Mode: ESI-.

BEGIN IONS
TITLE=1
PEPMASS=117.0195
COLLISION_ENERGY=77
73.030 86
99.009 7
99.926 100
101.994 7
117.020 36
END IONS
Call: Composition C4H5O4-; not identified further. The spectrum may be mixed. Retention time: 774 s.

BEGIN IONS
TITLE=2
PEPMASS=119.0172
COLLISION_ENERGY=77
59.967 7
60.975 14 CHOS- (loss of C3H6O)
76.970 57 CHO2S- (loss of C3H6)
101.007 8 C4H5OS- (loss of H2O)
119.017 100 C4H7O2S- (precursor)
END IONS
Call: Best ion formula, uncertain: C4H7O2S-. Retention time: 775 s.

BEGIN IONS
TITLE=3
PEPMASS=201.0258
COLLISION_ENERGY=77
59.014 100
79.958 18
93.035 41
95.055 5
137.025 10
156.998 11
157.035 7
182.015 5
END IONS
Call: Not annotated. The spectrum may be mixed. Retention time: 775 s.

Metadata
Organism or sample type: Escherichia coli
Instrument: Thermo Orbitrap Exploris 240
This injection: treatment: untreated growth control; material: bacterial cell pellet; strain: clinical isolate; time: 0 h
Study: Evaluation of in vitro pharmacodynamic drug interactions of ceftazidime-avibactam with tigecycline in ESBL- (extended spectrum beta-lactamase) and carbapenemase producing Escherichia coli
